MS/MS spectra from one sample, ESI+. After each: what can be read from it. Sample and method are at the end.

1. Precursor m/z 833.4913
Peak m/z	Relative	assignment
58.0654	2659	C3H8N+
86.0965	179
115.0866	783	C5H11N2O+
134.0964	10000	C9H12N+
135.0999	463
143.0815	3413	C6H11N2O2+
162.0915	275
171.1492	904	C9H19N2O+
180.1020	298
191.1179	450	C11H15N2O+
199.1442	932	C10H19N2O2+
210.1597	221
219.1128	2294	C12H15N2O2+
220.1155	179
238.1550	1508	C12H20N3O2+
247.1807	322
256.1652	540	C12H22N3O3+
275.1757	188
304.1654	3569	C16H22N3O3+
305.1683	404
314.1862	394
329.1853	569	C19H25N2O3+
332.1968	266
360.2282	712	C20H30N3O3+
417.2493	6880
418.2526	1148
419.1755	800	C28H23N2O2+
439.2314	648
Call: Tentative composition C44H65N8O8+. Confidence 0.54. Eluted at 4.6 min.

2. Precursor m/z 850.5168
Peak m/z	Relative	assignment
115.0866	662	C5H11N2O+
134.0964	5073	C9H12N+
135.0999	303
143.0815	2891	C6H11N2O2+
180.1019	332
199.1440	286
219.1128	1103	C12H15N2O2+
238.1550	1558	C12H20N3O2+
247.1807	310
256.1654	564	C12H22N3O3+
304.1654	2954	C16H22N3O3+
305.1680	348
314.1861	368
329.1860	550	C19H25N2O3+
345.0162	237
360.0396	234
360.2282	240
378.0505	4934
379.0533	621
392.0661	752
417.2493	10000
418.2526	1674
434.1133	7417	C26H16N3O4+
435.1161	1248
439.2314	1002
440.2341	242
653.2538	257
667.2660	259
Call: Tentative composition C44H68N9O8+. This ion alone may not settle the call. Confidence 0.72. Eluted at 4.6 min.

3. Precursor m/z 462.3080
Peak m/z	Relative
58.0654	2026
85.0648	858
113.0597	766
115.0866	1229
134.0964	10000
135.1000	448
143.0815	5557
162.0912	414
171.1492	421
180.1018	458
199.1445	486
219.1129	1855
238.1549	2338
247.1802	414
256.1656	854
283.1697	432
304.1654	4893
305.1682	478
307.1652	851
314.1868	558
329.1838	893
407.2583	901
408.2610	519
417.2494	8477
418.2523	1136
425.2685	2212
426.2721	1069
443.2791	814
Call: Precursor loses C2H7N to 417.2494. Fragments with one fitting formula: 143.0815 C6H11N2O2+, 134.0964 C9H12N+, 115.0866 C5H11N2O+, 113.0597 C6H9O2+, 85.0648 C5H9O+, 58.0654 C3H8N+. Eluted at 4.6 min.

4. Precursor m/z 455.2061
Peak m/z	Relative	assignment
69.0700	232	C5H9+
71.0491	198	C4H7O+
81.0700	368	C6H9+
83.0855	243	C6H11+
93.0700	197	C7H9+
95.0855	314	C7H11+
97.0648	282	C6H9O+
105.0698	186	C8H9+
107.0855	215	C8H11+
109.0651	188	C7H9O+
109.1013	282	C8H13+
111.0805	339	C7H11O+
121.0647	294	C8H9O+
121.1013	251	C9H13+
123.1169	421	C9H15+
151.0730	395
159.1168	583	C12H15+
164.0704	294
173.0962	308	C12H13O+
196.1698	253
281.1529	262	C19H21O2+
299.1647	209	C19H23O3+
410.1939	609
411.1974	246
419.2681	202
437.2271	235
437.2703	397
455.2056	10000	C26H31O7+ precursor
Call: Ion C26H31O7+, likely [M+H]+ of C26H30O7; structure open. This scan alone may not settle the call. Confidence 0.76. Eluted at 4.6 min.

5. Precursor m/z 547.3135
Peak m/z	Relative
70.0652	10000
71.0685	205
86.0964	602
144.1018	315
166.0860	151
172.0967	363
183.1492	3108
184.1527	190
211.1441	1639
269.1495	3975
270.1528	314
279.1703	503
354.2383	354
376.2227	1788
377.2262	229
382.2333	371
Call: Fragments with one fitting formula: 86.0964 C5H12N+, 70.0652 C4H8N+. Candidate ion formulas, none certain: C28H43N4O7+ (score 0.19, explains 91%). Eluted at 4.7 min.

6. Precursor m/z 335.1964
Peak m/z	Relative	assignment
60.0447	2177	C2H6NO+
81.0699	911	C6H9+
86.0964	1759	C5H12N+
95.0855	791	C7H11+
109.1013	593	C8H13+
128.1071	774	C7H14NO+
134.0965	3994	C9H12N+
168.1021	881	C9H14NO2+
180.1020	4495	C10H14NO2+
182.1177	651	C10H16NO2+
194.1177	737	C11H16NO2+
204.1022	591	C12H14NO2+
238.9717	954
247.0757	786
257.0807	692
265.0856	1660
280.2351	728
289.0863	948
289.1906	650	C17H25N2O2+
291.0653	2124
293.9934	1317
294.0607	836
307.0969	669
316.2845	686
317.0482	1971
317.0811	2406
317.1840	1514
335.1968	10000	C18H27N2O4+ precursor
Call: Ion C18H27N2O4+, likely [M+H]+ of C18H26N2O4; structure open. Confidence 0.79. Eluted at 4.6 min.
Candidates for C18H26N2O4 [M+H]+, with the chance of each: Simplicilliumtide H, CCC(C)C(NC(C)=O)C(=O)N(C)C(Cc1ccccc1)C(=O)O, p=38%; CC(=O)NC(CC(C)C)C(=O)NC(Cc1ccc(C)cc1)C(=O)O, p=10%; CC(=O)NC(CC(C)C)C(=O)NC(Cc1ccccc1C)C(=O)O, p=5%; CC(=O)NC(CC(C)C)C(=O)NC(CCc1ccccc1)C(=O)O, p=4%; something else, p=43%

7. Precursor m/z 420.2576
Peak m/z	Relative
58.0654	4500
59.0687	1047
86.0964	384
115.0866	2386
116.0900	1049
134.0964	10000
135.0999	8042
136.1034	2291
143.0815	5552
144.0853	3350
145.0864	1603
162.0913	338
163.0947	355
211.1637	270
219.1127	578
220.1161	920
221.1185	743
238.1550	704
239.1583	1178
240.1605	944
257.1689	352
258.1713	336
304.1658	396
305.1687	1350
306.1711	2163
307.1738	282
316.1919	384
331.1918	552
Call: Fragments with one fitting formula: 143.0815 C6H11N2O2+, 134.0964 C9H12N+, 115.0866 C5H11N2O+, 58.0654 C3H8N+. Eluted at 4.6 min.

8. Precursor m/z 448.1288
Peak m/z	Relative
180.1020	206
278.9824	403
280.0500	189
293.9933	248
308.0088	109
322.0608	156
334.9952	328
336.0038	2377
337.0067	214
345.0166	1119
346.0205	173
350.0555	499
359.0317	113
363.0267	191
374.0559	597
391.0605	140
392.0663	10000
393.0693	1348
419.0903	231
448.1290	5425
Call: Likely metal adduct ion. Confidence 0.50. Eluted at 4.7 min.

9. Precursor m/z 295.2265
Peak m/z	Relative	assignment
67.0544	3457	C5H7+
69.0700	2017	C5H9+
71.0856	3621	C5H11+
79.0543	1790	C6H7+
81.0699	3845	C6H9+
83.0855	2379	C6H11+
93.0699	3196	C7H9+
95.0855	3359	C7H11+
97.1012	2478	C7H13+
99.0805	3862	C6H11O+
105.0699	1698	C8H9+
107.0855	2998	C8H11+
109.1012	2520	C8H13+
111.0805	2252	C7H11O+
119.0855	1704	C9H11+
121.1012	2462	C9H13+
125.0961	2101	C8H13O+
133.1013	2025	C10H13+
135.1169	2228	C10H15+
147.1168	2198	C11H15+
149.1325	1888	C11H17+
151.1118	3569	C10H15O+
161.1325	2064	C12H17+
165.1275	1960	C11H17O+
179.1431	1681	C12H19O+
259.2056	1670	C18H27O+
277.2162	10000	C18H29O2+
295.2285	4250	C18H31O3+ precursor
Call: Tentatively the lipid FA 18:3;O (C18H30O3, [M+H]+). Confidence 0.54. Eluted at 4.6 min.

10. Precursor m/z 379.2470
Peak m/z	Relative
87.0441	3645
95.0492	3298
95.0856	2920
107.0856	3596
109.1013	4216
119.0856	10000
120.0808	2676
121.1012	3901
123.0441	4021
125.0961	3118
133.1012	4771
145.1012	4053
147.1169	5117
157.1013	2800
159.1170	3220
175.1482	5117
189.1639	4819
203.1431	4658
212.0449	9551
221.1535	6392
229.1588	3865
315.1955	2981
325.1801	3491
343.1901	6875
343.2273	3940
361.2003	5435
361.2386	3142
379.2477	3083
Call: Fragments with one fitting formula: 159.1170 C12H15+, 157.1013 C12H13+, 147.1169 C11H15+, 145.1012 C11H13+, 133.1012 C10H13+, 125.0961 C8H13O+, 123.0441 C7H7O2+, 121.1012 C9H13+, 120.0808 C8H10N+, 119.0856 C9H11+, 109.1013 C8H13+, 107.0856 C8H11+, 95.0856 C7H11+, 95.0492 C6H7O+, 87.0441 C4H7O2+. Eluted at 4.7 min.

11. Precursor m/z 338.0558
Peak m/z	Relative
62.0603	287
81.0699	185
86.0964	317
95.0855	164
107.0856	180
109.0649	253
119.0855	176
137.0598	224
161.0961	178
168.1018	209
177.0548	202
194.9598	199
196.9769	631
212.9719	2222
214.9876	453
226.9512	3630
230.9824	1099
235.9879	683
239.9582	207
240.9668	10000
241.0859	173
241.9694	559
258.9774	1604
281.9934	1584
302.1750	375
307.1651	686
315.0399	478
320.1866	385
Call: Likely inorganic or metal-containing ion. Confidence 0.80. Eluted at 4.7 min.

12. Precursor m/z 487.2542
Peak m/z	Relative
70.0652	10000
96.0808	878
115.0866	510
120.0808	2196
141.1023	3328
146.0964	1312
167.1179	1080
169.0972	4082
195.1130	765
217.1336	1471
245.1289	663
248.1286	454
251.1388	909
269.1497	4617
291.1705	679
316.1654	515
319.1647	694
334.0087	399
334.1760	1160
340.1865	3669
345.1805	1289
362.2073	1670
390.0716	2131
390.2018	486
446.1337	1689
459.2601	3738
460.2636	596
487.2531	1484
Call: Precursor loses CO to 459.2601. Fragments with one fitting formula: 169.0972 C8H13N2O2+, 167.1179 C9H15N2O+, 146.0964 C10H12N+, 141.1023 C7H13N2O+, 120.0808 C8H10N+, 115.0866 C5H11N2O+, 96.0808 C6H10N+, 70.0652 C4H8N+. Eluted at 4.6 min.

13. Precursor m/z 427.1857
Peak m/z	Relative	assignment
70.0652	10000	C4H8N+
71.0685	244
85.0648	156
105.0699	103
107.0491	738	C7H7O+
116.0706	4241	C5H10NO2+
117.0743	114
120.0808	519	C8H10N+
121.0648	1127	C8H9O+
123.0804	105
132.0808	166
146.0600	564	C9H8NO+
147.0441	251
160.0754	104
162.0550	120
192.0654	179
206.0812	871	C11H12NO3+
238.1225	138
267.1743	131
270.1125	142
273.0757	290
284.1281	308
312.1229	428	C18H18NO4+
391.2628	122
409.2735	492
427.1855	811	C23H27N2O6+ precursor
Call: Tentative composition C23H27N2O6+. Confidence 0.51. Eluted at 4.6 min.

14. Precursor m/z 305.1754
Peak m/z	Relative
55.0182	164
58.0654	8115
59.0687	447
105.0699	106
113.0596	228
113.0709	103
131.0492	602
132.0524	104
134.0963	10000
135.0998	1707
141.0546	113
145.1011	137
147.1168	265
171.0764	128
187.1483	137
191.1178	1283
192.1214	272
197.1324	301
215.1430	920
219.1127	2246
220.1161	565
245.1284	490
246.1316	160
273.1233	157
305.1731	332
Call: Tentative composition C18H25O4+. This scan alone may not settle the call. Some main peaks are unassigned, so the spectrum may be mixed. Eluted at 4.6 min.

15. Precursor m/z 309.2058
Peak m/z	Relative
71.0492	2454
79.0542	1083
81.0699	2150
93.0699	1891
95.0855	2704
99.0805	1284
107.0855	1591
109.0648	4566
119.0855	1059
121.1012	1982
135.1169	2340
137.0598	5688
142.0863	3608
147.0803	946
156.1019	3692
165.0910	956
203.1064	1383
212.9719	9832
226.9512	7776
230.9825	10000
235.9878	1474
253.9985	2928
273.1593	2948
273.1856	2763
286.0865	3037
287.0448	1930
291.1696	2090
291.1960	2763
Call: Tentative composition C18H29O4+. This scan alone may not settle the call. Eluted at 4.7 min.

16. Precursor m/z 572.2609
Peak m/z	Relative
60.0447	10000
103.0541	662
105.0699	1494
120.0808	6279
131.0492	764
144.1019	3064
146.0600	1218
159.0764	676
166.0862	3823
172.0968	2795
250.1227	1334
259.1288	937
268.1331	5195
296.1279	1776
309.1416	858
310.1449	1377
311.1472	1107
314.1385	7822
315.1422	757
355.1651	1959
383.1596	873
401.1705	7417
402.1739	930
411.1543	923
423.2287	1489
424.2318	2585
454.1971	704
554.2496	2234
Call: Precursor loses H2O to 554.2496. Fragments with one fitting formula: 172.0968 C8H14NO3+, 159.0764 C6H11N2O3+, 144.1019 C7H14NO2+, 120.0808 C8H10N+, 105.0699 C8H9+, 103.0541 C8H7+, 60.0447 C2H6NO+. Candidate ion formulas, none certain: C29H38N3O9+ (score 0.13, explains 97%); C30H34N7O5+ (score 0.09, explains 100%). Eluted at 4.7 min.

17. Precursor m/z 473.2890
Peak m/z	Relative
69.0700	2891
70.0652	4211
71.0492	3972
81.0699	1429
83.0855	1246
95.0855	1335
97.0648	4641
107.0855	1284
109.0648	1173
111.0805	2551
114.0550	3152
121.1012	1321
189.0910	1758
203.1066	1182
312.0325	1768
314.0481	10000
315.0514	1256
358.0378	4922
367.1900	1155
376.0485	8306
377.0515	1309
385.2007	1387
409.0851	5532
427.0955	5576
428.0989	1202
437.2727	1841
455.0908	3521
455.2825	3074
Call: Fragments with one fitting formula: 121.1012 C9H13+, 114.0550 C5H8NO2+, 111.0805 C7H11O+, 109.0648 C7H9O+, 107.0855 C8H11+, 97.0648 C6H9O+, 95.0855 C7H11+, 83.0855 C6H11+, 81.0699 C6H9+, 71.0492 C4H7O+, 70.0652 C4H8N+, 69.0700 C5H9+. Eluted at 4.7 min.

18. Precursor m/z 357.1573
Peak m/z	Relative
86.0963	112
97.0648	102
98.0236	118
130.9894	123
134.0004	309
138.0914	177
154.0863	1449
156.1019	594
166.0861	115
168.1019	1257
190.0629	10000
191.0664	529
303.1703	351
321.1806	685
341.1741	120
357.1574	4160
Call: Fragments with one fitting formula: 156.1019 C8H14NO2+, 154.0863 C8H12NO2+. Candidate ion formulas, none certain: C16H26N2O5P+ (score 0.31, explains 85%). Eluted at 4.7 min.

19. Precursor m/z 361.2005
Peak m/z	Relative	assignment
58.0654	3606
95.0491	3733	C6H7O+
95.0855	2991	C7H11+
119.0855	1738	C9H11+
121.1012	1881	C9H13+
123.0440	7183	C7H7O2+
133.1012	1322	C10H13+
134.0964	10000
135.0999	1478
141.0546	2330	C7H9O3+
145.1011	2554	C11H13+
147.1168	2507	C11H15+
173.1324	1329	C13H17+
175.1480	2128	C13H19+
185.1324	1394	C14H17+
201.0910	1625	C13H13O2+
201.1274	1410	C14H17O+
203.1430	4236	C14H19O+
215.1430	1436	C15H19O+
221.1171	1469	C13H17O3+
221.1531	2024	C14H21O2+
279.1741	2335	C20H23O+
297.1845	4075	C20H25O2+
307.1691	2019	C21H23O2+
315.1952	3667	C20H27O3+
325.1796	5596	C21H25O3+
343.1901	8677	C21H27O4+
361.2002	3740	C21H29O5+ precursor
Call: Ion C21H29O5+, likely [M+H]+ of C21H28O5; structure open. Likely class: Prenol lipids. Confidence 0.88. Eluted at 4.6 min.

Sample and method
Organism: Alternaria
MS platform: Q Exactive
Run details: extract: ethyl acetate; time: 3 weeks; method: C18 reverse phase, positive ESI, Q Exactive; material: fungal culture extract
Dataset: Chemical and Genetic Fungal Diversity
MassIVE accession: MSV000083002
